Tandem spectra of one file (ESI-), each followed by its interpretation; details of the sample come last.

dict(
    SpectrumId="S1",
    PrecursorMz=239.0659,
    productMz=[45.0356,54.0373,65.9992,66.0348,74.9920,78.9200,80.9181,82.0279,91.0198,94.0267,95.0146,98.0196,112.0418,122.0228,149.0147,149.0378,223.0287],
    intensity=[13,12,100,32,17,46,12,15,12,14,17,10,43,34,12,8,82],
    annotation=["C2H5O-","","C3NO-","C4H4N-","","","","C4H4NO-","","","C5H3O2-","","C5H6NO2-","C6H4NO2-","","",""]
)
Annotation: Ion formula probably C10H11N2O5-. Another ion of the same compound would help confirm this. Eluted at 48 s. Energy setting: 30.

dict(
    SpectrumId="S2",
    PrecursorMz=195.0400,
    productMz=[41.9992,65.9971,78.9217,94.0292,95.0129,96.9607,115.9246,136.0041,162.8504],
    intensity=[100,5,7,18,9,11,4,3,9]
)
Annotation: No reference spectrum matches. Candidate ion formulas, none certain: C8H7N2O4- (66% of fragment height). If C8H7N2O4-: peaks explained: 95.0129 C5H3O2-, 94.0292 C5H4NO-, 65.9971 C3NO-, 41.9992 CNO-. Eluted at 49 s. Energy setting: 30.

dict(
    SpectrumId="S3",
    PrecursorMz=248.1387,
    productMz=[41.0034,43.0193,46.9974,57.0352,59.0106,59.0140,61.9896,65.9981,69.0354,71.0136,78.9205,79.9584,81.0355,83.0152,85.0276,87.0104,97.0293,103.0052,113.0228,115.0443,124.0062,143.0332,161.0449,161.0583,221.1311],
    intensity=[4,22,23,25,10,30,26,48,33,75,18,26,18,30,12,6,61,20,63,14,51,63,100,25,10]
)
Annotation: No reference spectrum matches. No confident formula. By mass alone: 83.0152 C4H3O2-, 71.0136 C3H3O2-, 59.0140 C2H3O2-, 57.0352 C3H5O-, 43.0193 C2H3O-. Eluted at 49 s. Energy setting: 30.

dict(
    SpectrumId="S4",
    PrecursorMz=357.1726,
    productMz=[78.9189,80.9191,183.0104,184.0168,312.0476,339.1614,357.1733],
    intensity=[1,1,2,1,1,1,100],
    annotation=["","","","","","C19H20FN4O- loss of H2O","C19H22FN4O2- precursor"]
)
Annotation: Ion formula probably C19H22FN4O2-. A better scan would help confirm this. Eluted at 49 s. Energy setting: 30.

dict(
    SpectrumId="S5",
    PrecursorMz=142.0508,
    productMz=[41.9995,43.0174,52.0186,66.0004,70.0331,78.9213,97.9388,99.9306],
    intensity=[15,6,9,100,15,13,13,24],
    annotation=["CNO-","C2H3O- loss of C4H5NO2","C3H2N- loss of C3H6O3","C3NO- loss of C3H8O2","","","",""]
)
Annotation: Ion formula probably C6H8NO3-. Another ion of the same compound would help confirm this. Eluted at 49 s. Energy setting: 30.

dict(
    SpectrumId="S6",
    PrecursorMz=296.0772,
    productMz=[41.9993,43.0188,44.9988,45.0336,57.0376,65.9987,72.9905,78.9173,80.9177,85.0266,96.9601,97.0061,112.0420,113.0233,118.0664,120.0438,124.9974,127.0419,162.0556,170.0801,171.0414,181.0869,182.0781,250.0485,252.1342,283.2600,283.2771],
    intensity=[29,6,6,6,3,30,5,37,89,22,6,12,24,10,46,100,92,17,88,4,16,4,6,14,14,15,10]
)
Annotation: Ion formula probably C12H12N3O6-. The selected precursor is its M+2 isotope peak. Eluted at 50 s. Energy setting: 30.

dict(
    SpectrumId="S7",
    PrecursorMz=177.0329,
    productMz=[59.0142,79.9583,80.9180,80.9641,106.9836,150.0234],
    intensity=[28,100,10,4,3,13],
    annotation=["C2H3O2-","","","","","C4H8NO3S- loss of HCN"]
)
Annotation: Ion C5H9N2O3S-, likely [M-H]- of C5H10N2O3S; structure open. Eluted at 51 s. Energy setting: 30.
Candidates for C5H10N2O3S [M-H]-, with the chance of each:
- CN(CC#N)CCS(=O)(=O)O (in silico), p=0.15
- other, p=0.85

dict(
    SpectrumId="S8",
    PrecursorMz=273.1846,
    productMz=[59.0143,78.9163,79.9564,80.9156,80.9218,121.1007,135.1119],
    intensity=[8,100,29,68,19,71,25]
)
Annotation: The ion is C18H25O2-. Another ion of the same compound would help confirm this. Some main peaks are unassigned, so the spectrum may be mixed. Eluted at 53 s. Energy setting: 30.

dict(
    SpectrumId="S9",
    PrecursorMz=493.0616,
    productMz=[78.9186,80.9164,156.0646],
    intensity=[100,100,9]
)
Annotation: Likely inorganic or metal-containing ion. Eluted at 53 s. Energy setting: 30.

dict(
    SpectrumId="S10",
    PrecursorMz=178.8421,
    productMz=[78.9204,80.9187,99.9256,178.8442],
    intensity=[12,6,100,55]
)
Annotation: Likely inorganic or metal-containing ion. Eluted at 54 s. Energy setting: 30.

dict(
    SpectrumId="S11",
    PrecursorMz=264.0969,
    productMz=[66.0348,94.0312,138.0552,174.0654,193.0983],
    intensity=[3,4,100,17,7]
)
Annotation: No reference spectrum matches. Candidate ion formulas, none certain: C12H14N3O4- (95% of fragment height). Eluted at 54 s. Energy setting: 30.

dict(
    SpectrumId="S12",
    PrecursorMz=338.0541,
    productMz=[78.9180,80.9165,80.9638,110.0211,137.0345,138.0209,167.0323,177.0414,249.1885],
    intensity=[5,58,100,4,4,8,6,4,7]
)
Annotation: Likely inorganic or metal-containing ion. Eluted at 54 s. Energy setting: 30.

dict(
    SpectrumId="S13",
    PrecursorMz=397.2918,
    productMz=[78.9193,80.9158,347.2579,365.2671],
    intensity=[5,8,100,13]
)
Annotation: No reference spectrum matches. Candidate ion formulas, none certain: C23H41O5- (76% of fragment height). Neutral losses: CH4O to 365.2671. Eluted at 54 s. Energy setting: 30.

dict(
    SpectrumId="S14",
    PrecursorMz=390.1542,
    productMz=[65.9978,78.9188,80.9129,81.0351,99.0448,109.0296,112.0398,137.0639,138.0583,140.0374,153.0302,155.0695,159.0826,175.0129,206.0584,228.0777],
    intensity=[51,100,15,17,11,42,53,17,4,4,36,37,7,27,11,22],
    annotation=["C3NO-","","","C5H5O-","C5H7O2-","C6H5O2-","C5H6NO2-","","","","","C8H11O3-","C11H11O-","","",""]
)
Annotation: Ion formula probably C20H24NO7-. Eluted at 55 s. Energy setting: 30.

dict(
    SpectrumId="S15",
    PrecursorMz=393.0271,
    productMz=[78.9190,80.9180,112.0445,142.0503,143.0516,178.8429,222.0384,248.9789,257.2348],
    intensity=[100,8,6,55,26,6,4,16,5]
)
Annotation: Likely magnesium adduct ion: MgC13H14O11Na-. Eluted at 55 s. Energy setting: 30.

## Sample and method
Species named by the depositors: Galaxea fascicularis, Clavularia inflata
MS platform: ABI Sciex 6600 TripleTOF
Method: HILIC, negative mode
Material: whole coral holobiont
Time: 72 h
Treatment: control (27 °C)
This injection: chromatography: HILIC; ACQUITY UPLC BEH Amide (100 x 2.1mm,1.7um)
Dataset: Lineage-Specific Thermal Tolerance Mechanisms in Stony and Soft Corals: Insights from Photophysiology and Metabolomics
